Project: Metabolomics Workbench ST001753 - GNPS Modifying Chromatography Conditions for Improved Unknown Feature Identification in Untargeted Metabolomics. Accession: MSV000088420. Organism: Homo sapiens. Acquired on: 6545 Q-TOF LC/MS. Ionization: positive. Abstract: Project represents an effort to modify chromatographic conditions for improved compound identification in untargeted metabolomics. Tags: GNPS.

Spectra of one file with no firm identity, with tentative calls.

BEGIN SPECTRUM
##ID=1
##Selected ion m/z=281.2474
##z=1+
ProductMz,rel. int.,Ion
43.0540,18,C3H7+
55.0549,35,C4H7+
67.0555,46,
69.0705,100,C5H9+
71.0495,28,C4H7O+
71.0847,40,C5H11+
81.0693,26,C6H9+
83.0474,17,
83.0861,34,C6H11+ loss of C12H22O2
85.0271,21,
93.0699,25,C7H9+ loss of C11H24O2
95.0850,79,C7H11+ loss of C11H22O2
97.1000,16,C7H13+ loss of C11H20O2
99.0435,60,C5H7O2+ loss of C13H26
107.0862,27,C8H11+ loss of C10H22O2
119.0839,23,
125.1330,18,C9H17+ loss of C9H16O2
135.1174,16,C10H15+ loss of C8H18O2
177.1653,22,
179.1414,17,
235.8524,17,
265.0134,16,
END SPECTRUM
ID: C18H33O2+; most likely C18H32O2 as [M+H]+. No structure assigned. Estimated probability 0.84.

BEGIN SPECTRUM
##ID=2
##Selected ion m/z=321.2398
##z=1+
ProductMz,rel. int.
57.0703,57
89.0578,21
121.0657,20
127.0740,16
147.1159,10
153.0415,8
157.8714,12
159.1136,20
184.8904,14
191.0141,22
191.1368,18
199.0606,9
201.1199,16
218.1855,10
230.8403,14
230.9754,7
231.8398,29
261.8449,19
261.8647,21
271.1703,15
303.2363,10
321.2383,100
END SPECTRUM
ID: By mass alone: 147.1159 C11H15+, 57.0703 C4H9+.

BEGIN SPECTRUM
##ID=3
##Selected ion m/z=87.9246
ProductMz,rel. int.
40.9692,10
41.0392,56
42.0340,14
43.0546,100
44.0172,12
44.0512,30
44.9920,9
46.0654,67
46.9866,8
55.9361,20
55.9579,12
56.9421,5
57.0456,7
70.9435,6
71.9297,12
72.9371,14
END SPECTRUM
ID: No confident match or formula.

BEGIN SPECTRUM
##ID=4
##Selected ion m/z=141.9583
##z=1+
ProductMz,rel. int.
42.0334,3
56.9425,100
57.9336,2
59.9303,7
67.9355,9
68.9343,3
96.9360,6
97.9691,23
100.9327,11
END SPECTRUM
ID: Likely inorganic or metal-containing ion. Estimated probability 0.80.

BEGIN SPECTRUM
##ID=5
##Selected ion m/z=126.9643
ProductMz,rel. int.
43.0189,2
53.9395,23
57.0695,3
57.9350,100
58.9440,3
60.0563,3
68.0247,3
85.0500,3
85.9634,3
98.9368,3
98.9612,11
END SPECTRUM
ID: Likely inorganic or metal-containing ion. Estimated probability 0.80.

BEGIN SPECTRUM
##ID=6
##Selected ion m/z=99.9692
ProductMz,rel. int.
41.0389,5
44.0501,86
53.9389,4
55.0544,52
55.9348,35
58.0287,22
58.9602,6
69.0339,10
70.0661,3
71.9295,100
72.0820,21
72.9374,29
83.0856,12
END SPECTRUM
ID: No annotation.

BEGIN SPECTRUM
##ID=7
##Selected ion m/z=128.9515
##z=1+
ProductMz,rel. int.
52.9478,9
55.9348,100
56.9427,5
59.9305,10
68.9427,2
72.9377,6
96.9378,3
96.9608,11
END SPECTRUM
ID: Likely inorganic or metal-containing ion. Estimated probability 0.80.

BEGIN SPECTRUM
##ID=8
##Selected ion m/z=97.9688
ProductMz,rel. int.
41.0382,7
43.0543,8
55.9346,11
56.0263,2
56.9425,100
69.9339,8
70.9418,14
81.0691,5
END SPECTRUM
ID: Likely inorganic or metal-containing ion. Estimated probability 0.80.

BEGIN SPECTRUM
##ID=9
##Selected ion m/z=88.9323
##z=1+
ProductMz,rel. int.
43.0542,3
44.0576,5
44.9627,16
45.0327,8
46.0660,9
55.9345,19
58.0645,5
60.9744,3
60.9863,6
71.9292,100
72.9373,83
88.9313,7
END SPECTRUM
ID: Likely inorganic or metal-containing ion. Estimated probability 0.80.

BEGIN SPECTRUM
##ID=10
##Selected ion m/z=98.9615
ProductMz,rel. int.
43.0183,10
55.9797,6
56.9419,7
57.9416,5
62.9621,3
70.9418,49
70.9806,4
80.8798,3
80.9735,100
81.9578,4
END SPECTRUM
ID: Likely inorganic or metal-containing ion. Estimated probability 0.80.

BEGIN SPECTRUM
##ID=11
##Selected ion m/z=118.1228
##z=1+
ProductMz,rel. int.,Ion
44.0500,36,C2H6N+ loss of C4H10O
45.0343,13,C2H5O+ loss of C4H11N
46.0656,5,C2H8N+ loss of C4H8O
55.9342,2,
58.0652,70,C3H8N+ loss of C3H8O
59.0734,100,
61.9287,3,
72.0810,23,C4H10N+ loss of C2H6O
72.9375,7,
74.0965,11,C4H12N+ loss of C2H4O
100.1115,24,C6H14N+ loss of H2O
118.1229,11,C6H16NO+ (precursor)
END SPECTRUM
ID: Likely N,N-Diethylethanolamine, CCN(CC)CCO (C6H15NO, [M+H]+). Estimated probability 0.80.
Structure candidates for C6H15NO [M+H]+, most likely first: N,N-Diethylethanolamine, CCN(CC)CCO, p=0.80 | other, p=0.20

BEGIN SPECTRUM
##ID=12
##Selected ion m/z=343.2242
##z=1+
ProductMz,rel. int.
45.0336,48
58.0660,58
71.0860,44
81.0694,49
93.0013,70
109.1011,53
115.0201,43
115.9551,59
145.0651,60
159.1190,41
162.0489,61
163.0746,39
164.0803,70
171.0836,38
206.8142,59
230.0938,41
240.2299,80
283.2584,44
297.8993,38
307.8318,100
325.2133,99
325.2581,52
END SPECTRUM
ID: Losses from the precursor: H2O to 325.2133. By mass alone: 109.1011 C8H13+, 81.0694 C6H9+, 71.0860 C5H11+, 58.0660 C3H8N+, 45.0336 C2H5O+.

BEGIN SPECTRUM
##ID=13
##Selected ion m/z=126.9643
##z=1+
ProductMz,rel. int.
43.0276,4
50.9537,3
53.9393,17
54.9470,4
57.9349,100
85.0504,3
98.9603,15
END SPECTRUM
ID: Likely inorganic or metal-containing ion. Estimated probability 0.80.

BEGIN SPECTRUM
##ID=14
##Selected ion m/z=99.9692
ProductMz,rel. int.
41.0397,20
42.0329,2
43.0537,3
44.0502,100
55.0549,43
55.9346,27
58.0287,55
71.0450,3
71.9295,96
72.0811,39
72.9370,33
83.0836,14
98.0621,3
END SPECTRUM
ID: No confident match or formula.

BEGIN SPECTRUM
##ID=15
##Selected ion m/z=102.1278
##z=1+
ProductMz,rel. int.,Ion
44.0501,17,C2H6N+ loss of C4H10
44.9917,2,
46.0284,6,
46.0648,18,C2H8N+ loss of C4H8
50.0136,3,
51.0220,5,
51.9394,7,
56.0494,9,
56.9416,7,
57.0703,10,C4H9+ loss of C2H7N
57.9344,8,
58.0651,100,C3H8N+ loss of C3H8
69.9431,12,
70.0643,9,
72.0805,16,C4H10N+ loss of C2H6
72.9380,23,
73.9352,21,
74.0969,53,C4H12N+ loss of C2H4
102.1273,35,C6H16N+ (precursor)
END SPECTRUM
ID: Tentatively Triethylamine, CCN(CC)CC (C6H15N, [M+H]+). Estimated probability 0.60.
Structure candidates for C6H15N [M+H]+, most likely first: Triethylamine, CCN(CC)CC, p=0.60 | other, p=0.40

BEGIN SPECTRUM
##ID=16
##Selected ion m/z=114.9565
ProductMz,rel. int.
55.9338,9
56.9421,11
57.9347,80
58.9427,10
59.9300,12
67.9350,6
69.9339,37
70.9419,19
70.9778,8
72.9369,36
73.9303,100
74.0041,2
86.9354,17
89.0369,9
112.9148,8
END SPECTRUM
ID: Likely inorganic or metal-containing ion. Estimated probability 0.80.

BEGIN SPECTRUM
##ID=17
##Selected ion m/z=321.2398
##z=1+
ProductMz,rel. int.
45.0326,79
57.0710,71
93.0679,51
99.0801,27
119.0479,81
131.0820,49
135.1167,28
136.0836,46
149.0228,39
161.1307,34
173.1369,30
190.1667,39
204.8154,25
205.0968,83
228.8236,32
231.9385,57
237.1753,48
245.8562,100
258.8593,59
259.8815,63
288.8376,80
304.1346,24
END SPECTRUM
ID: By mass alone: 45.0326 C2H5O+.

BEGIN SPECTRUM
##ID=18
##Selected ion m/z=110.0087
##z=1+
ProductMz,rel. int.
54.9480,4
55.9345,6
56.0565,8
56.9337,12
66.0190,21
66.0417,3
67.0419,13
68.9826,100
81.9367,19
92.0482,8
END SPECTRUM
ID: Likely inorganic or metal-containing ion. Estimated probability 0.80.

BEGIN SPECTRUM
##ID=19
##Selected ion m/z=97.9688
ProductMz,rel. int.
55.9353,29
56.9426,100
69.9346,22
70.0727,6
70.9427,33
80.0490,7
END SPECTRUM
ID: Likely inorganic or metal-containing ion. Estimated probability 0.80.

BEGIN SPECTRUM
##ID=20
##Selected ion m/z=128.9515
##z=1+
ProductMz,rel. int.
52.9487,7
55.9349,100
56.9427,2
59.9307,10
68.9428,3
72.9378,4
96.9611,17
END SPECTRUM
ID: Likely inorganic or metal-containing ion. Estimated probability 0.80.

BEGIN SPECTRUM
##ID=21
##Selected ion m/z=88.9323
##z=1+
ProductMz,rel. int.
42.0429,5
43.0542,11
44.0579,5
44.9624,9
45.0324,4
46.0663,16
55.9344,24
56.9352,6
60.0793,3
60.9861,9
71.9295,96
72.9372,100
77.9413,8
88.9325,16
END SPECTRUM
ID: Likely inorganic or metal-containing ion. Estimated probability 0.80.

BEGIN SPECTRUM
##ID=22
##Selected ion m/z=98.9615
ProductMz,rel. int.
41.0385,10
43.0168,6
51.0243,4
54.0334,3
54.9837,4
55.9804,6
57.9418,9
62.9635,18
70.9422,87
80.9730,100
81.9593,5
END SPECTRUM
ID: Likely inorganic or metal-containing ion. Estimated probability 0.80.
